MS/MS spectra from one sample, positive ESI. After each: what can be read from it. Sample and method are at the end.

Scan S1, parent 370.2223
335.185 100
243.138 54 C16H19O2+ (loss of C3H13NO4)
119.086 26 C9H11+
147.081 25 C10H11O+
81.070 25 C6H9+
161.096 24 C11H13O+
173.096 22 C12H13O+ (loss of C7H19NO5)
133.065 21 C9H9O+
239.126 21
159.081 20 C11H11O+
261.149 20 C16H21O3+ (loss of C3H11NO3)
93.070 19 C7H9+
133.101 19 C10H13+
317.175 19 C19H25O4+ (loss of 2 H2O + NH3)
353.197 19 C19H29O6+ (loss of NH3)
165.091 18 C10H13O2+
135.081 18 C9H11O+
137.096 17 C9H13O+
215.143 16
79.055 16 C6H7+
91.055 16 C7H7+
95.086 16 C7H11+
Annotation: C19H32NO6+; most likely C19H28O6 as [M+NH4]+. No structure assigned. tR 501 s.

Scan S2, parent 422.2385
263.256 100
387.206 83
245.138 54 C12H21O5+ (loss of C7H15NO4)
111.044 41 C6H7O2+
94.066 29
83.086 27 C6H11+
111.081 27 C7H11O+
189.113 27 C9H17O4+
157.086 26 C8H13O3+
217.107 25 C10H17O5+
115.076 20 C6H11O2+
161.081 20 C7H13O4+
95.086 20 C7H11+
129.055 19 C6H9O3+
81.071 19 C6H9+
175.097 18 C8H15O4+
213.111 17
143.070 16 C7H11O3+
119.086 16 C9H11+
139.075 15 C8H11O2+
93.070 14 C7H9+
262.253 14
Annotation: Composition C19H36NO9+; not identified further. tR 519 s.

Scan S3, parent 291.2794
105.070 100 C8H9+ (loss of C11H26N2)
81.071 99 C6H9+
95.086 99 C7H11+ (loss of C12H24N2)
107.086 97 C8H11+ (loss of C11H24N2)
147.117 93 C11H15+ (loss of C8H20N2)
119.086 92 C9H11+ (loss of C10H24N2)
109.102 77 C8H13+ (loss of C11H22N2)
291.279 68 C19H35N2+ (precursor)
93.070 59 C7H9+ (loss of C12H26N2)
273.185 50
111.081 47
133.101 47 C10H13+ (loss of C9H22N2)
231.138 44
121.101 42 C9H13+ (loss of C10H22N2)
245.153 39
273.149 38
123.117 38 C9H15+ (loss of C10H20N2)
171.117 36
157.101 35 C12H13+ (loss of C7H22N2)
185.132 31
259.132 30
215.143 30
Annotation: Best ion formula, uncertain: C19H35N2+. tR 522 s.
Possible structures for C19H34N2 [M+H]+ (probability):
CC12CCCC1C1CCC3CC(N)C(N)CC3(C)C1CC2 10%
CC12CCCC1C1CCC3C(N)C(N)CCC3(C)C1CC2 4%
CC12CCCCC1CCC1C2CCC2(C)C1CCC2(N)N 4%
something else 82%

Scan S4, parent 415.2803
284.186 100 C15H26NO4+ (loss of C6H13NO2)
144.066 49 C6H10NO3+
242.175 34 C13H24NO3+ (loss of C8H15NO3)
142.159 24 C9H20N+
115.076 16 C6H11O2+
114.092 13 C6H12NO+
230.175 12 C12H24NO3+ (loss of C9H15NO3)
252.160 11 C14H22NO3+ (loss of C7H17NO3)
168.102 8 C9H14NO2+
228.196 8 C13H26NO2+ (loss of C8H13NO4)
132.066 8 C5H10NO3+
270.170 7 C14H24NO4+ (loss of C7H15NO2)
130.086 6 C6H12NO2+
163.112 6 C11H15O+
387.170 5
315.264 4 C17H35N2O3+ (loss of C4H4O3)
Annotation: C21H39N2O6+; most likely C21H38N2O6 as [M+H]+. No structure assigned. tR 524 s.

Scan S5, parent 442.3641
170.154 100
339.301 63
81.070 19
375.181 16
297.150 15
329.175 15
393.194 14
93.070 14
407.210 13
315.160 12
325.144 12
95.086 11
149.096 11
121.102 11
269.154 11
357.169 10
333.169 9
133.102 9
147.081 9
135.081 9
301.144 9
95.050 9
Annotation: Best ion formula, uncertain: C24H48N3O4+. tR 531 s.

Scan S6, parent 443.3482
228.196 100 C13H26NO2+
130.086 72 C6H12NO2+
443.346 36 C24H47N2O5+ (precursor)
81.071 14 C6H9+
93.070 13 C7H9+
95.086 12 C7H11+
107.086 11 C8H11+
109.101 11 C8H13+
119.086 10 C9H11+
157.102 9 C12H13+
121.102 9 C9H13+
91.055 9 C7H7+
143.086 9 C11H11+
121.065 9 C8H9O+
95.050 9 C6H7O+
105.070 9 C8H9+
173.097 9 C12H13O+
159.118 9 C12H15+
135.081 9 C9H11O+
109.065 8 C7H9O+
145.102 8
133.102 8 C10H13+
Annotation: Best ion formula, uncertain: C24H47N2O5+. A better scan would help confirm this. tR 553 s.

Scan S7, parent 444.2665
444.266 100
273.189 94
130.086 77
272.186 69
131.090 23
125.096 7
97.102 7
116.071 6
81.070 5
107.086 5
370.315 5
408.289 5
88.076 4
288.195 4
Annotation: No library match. Formula: undetermined. Low-mass fragments fit 130.086 C6H12NO2+, 125.096 C8H13O+, 116.071 C5H10NO2+, 97.102 C7H13+, 81.070 C6H9+. tR 557 s.

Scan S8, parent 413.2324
299.233 100
325.330 73
161.096 43 C11H13O+
396.403 36
184.170 25
130.086 24
153.091 24 C9H13O2+
395.222 24 C25H31O4+ (loss of H2O)
119.086 22 C9H11+
147.081 22 C10H11O+
324.326 19
107.086 19 C8H11+
161.133 19 C12H17+
135.080 17 C9H11O+
377.211 17 C25H29O3+ (loss of 2 H2O)
105.070 17 C8H9+
81.071 17 C6H9+
133.101 16 C10H13+
93.070 16 C7H9+
95.086 15 C7H11+
179.107 15 C11H15O2+
201.127 15 C14H17O+
Annotation: Best ion formula, uncertain: C25H33O5+. tR 574 s.

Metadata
Source given for the study: environmental samples
Acquired on: Q Exactive
Preparation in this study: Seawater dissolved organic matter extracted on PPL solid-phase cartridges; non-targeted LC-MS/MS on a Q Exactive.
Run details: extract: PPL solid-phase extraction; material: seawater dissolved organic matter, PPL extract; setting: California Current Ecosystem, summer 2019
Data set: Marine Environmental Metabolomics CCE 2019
